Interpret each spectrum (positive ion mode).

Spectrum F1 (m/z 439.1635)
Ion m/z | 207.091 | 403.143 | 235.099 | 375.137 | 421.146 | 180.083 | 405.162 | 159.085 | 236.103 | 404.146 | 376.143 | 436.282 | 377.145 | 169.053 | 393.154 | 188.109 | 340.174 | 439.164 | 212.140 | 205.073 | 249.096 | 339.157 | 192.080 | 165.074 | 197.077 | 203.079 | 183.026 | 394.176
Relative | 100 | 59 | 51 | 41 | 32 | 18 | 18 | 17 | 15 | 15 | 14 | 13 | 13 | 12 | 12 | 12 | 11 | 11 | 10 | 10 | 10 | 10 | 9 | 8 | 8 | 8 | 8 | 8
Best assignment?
Neutral losses: 2 H2O to 403.143. Assigned ions: 403.143 C22H20ClN6+, 207.091 C14H11N2+. [M+H]+ of C22H23ClN6O2; a weak lead is CC(O)CCc1nc(Cl)c(CO)n1Cc1ccc(-c2ccccc2-c2nn[nH]n2)cc1 or something close to it. Confidence 0.50. It comes off at 181 s.
Structure candidates for C22H23ClN6O2 [M+H]+, most likely first: CCCC(O)c1nc(Cl)c(CO)n1Cc1ccc(-c2ccccc2-c2nn[nH]n2)cc1 (23%); CC(O)CCc1nc(Cl)c(CO)n1Cc1ccc(-c2ccccc2-c2nn[nH]n2)cc1 (23%); CCCCc1nc(Cl)c(C(O)O)n1Cc1ccc(-c2ccccc2-c2nn[nH]n2)cc1 (10%); not listed (44%)

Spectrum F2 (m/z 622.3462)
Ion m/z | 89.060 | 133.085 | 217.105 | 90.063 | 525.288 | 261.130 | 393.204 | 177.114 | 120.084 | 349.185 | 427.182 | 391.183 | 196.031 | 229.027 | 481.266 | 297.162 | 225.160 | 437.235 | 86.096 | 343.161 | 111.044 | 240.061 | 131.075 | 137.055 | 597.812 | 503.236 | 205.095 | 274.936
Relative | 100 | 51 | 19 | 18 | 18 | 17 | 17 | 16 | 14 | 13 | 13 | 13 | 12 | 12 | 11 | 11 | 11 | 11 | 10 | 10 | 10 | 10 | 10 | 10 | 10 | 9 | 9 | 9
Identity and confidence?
By mass alone: 111.044 C6H7O2+, 89.060 C4H9O2+, 86.096 C5H12N+. It comes off at 163 s.

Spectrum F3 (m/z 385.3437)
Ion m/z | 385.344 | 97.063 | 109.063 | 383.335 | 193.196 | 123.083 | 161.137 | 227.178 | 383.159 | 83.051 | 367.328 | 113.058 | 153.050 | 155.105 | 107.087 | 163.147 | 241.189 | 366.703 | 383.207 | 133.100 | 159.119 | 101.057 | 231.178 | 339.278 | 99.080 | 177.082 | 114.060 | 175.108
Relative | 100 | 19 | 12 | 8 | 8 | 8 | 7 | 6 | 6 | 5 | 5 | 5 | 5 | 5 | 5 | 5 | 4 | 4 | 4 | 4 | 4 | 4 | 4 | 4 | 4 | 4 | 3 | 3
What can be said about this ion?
The ion is C27H45O+. A better scan would help confirm this. It comes off at 539 s.

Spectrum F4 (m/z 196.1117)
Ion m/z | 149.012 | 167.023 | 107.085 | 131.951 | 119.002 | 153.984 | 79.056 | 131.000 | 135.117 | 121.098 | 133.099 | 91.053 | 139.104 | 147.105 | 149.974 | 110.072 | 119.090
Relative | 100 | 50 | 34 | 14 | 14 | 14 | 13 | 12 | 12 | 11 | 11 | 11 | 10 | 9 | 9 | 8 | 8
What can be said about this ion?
By mass alone: 135.117 C10H15+. It comes off at 330 s.

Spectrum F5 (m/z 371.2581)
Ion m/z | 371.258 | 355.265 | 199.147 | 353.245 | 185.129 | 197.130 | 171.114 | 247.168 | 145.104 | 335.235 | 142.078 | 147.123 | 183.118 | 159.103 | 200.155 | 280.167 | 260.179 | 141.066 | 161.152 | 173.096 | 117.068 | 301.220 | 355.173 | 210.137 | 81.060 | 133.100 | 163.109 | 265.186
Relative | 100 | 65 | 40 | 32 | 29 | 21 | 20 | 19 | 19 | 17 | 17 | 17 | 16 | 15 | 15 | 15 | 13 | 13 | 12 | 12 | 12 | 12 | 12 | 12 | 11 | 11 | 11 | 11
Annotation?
Neutral losses: 2 H2O to 335.235. Main product ions: 353.245 C24H33O2+, 335.235 C24H31O+, 247.168 C16H23O2+, 199.147 C15H19+, 173.096 C12H13O+, 133.100 C10H13+. The ion is C24H35O3+. It comes off at 207 s.

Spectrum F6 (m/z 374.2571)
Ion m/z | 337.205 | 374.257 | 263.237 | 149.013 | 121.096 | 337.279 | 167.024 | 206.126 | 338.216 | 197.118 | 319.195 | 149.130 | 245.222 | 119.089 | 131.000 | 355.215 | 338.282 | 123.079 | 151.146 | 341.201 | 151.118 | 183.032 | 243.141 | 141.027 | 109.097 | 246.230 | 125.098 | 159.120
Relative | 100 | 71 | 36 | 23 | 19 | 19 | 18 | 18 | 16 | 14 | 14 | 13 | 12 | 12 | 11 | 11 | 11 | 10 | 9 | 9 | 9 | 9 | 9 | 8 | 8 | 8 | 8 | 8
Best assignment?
By mass alone: 121.096 C4H13N2O2+. It comes off at 357 s.

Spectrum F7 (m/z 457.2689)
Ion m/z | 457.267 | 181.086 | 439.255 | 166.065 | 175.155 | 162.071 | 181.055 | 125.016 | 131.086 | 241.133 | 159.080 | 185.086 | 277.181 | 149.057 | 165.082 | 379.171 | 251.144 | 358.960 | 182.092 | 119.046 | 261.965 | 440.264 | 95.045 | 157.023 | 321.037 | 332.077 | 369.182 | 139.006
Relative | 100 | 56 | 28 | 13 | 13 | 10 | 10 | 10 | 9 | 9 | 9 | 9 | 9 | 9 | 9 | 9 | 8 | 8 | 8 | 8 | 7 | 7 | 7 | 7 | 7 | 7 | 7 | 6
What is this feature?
Neutral losses: H2O to 439.255. Peaks explained: 439.255 C26H35N2O4+, 181.086 C10H13O3+. Ion formula probably C26H37N2O5+. Confidence 0.54. It comes off at 180 s.

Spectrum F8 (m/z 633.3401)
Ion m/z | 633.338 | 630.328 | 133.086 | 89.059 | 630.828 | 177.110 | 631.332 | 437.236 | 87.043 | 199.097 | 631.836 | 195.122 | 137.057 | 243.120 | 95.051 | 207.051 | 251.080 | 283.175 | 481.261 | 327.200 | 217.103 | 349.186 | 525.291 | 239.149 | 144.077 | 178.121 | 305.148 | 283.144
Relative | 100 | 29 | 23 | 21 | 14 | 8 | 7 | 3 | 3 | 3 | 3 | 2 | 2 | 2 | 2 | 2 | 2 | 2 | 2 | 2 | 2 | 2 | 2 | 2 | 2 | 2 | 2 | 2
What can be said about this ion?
By mass alone: 89.059 C4H9O2+, 87.043 C4H7O2+. It comes off at 163 s.

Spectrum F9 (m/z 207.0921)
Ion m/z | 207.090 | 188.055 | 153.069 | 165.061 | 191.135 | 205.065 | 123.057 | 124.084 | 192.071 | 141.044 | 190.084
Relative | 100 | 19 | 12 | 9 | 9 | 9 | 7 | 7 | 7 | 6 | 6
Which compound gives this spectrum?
Ion formula probably C14H11N2+. A better scan would help confirm this. It comes off at 193 s.

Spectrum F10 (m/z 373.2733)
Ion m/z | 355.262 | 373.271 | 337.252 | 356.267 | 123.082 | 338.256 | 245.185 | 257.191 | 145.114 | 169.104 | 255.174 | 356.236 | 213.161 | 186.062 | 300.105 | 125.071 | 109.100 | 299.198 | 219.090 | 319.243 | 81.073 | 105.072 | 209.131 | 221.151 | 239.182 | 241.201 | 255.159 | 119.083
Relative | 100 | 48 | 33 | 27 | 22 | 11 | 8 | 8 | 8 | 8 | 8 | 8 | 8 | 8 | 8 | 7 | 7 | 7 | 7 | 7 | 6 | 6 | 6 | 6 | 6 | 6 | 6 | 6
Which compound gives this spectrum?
Neutral losses: H2O to 355.262, 2 H2O to 337.252. The ion is C24H37O3+. A better scan would help confirm this. Confidence 0.91. It comes off at 176 s.

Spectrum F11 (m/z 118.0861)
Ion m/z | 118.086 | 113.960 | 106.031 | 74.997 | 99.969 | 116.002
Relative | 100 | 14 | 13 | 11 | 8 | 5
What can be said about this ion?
The ion is C5H12NO2+. It comes off at 249 s.

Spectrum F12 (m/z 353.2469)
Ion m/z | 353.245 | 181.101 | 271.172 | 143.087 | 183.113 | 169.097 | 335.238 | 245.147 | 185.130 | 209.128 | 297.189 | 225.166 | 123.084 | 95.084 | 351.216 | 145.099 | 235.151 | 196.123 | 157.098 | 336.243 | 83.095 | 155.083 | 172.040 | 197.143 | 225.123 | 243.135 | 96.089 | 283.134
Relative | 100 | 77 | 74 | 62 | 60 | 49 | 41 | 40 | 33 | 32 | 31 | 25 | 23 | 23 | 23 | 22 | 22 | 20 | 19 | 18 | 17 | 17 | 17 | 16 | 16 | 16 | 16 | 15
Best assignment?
Fragments: 335.238 C24H31O+, 181.101 C14H13+. Ion formula probably C24H33O2+. May be an in-source fragment. Much of the strong signal is not assigned to this ion. It comes off at 195 s.

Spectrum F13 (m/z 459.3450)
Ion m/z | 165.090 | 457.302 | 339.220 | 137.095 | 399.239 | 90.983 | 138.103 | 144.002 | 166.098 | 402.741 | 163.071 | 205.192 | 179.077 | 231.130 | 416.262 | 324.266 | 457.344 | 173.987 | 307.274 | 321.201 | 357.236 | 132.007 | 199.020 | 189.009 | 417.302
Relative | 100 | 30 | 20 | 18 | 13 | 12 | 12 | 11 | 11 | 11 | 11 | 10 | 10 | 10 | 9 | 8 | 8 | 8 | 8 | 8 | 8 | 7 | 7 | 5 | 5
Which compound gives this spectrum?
Main product ions: 165.090 C10H13O2+, 137.095 C9H13O+. Ion formula probably C29H47O4+. Confidence 0.59. It comes off at 327 s.

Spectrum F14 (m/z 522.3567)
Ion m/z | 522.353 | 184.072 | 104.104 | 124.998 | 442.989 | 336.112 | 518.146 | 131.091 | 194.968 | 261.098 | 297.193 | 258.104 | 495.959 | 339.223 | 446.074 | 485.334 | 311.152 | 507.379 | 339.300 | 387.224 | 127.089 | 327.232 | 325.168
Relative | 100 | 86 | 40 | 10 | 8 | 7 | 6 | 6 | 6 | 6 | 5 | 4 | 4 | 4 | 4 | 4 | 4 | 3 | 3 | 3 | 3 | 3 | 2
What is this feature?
The ion is C26H53NO7P+. A better scan would help confirm this. Confidence 0.97. It comes off at 297 s.

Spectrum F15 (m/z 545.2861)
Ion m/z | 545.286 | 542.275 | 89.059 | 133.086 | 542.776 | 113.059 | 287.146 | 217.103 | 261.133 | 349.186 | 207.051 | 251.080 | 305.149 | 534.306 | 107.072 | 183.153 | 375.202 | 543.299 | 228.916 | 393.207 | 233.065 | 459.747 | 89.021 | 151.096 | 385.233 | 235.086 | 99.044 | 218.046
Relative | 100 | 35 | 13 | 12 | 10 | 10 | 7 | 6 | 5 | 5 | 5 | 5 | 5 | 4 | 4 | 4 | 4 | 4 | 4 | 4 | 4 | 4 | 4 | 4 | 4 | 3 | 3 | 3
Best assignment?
By mass alone: 133.086 C6H13O3+, 89.059 C4H9O2+. It comes off at 160 s.

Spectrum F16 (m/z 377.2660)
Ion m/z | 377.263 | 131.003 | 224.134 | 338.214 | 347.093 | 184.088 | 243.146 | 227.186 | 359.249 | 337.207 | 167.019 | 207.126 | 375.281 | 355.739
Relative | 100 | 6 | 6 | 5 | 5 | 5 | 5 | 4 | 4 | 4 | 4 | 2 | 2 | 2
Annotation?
Ion formula probably C21H38NaO4+. A better scan would help confirm this. It comes off at 352 s.

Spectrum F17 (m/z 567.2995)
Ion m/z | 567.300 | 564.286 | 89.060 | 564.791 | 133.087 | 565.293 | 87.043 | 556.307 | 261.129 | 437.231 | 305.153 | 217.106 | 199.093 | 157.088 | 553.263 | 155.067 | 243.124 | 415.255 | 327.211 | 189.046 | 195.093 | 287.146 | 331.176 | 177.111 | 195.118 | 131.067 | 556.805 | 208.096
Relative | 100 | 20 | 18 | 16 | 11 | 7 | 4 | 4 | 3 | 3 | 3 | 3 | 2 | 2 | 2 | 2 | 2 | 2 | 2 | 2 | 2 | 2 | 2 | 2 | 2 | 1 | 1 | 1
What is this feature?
Ion formula probably C24H48NaO13+. Another ion of the same compound would help confirm this. It comes off at 160 s.

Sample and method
Organism: Homo sapiens
Instrument: maXis
Method: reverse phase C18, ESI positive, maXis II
Material: feces
Extract: methanol-water (1:1)
Clinical group: liver cirrhosis
Project: twin study
MassIVE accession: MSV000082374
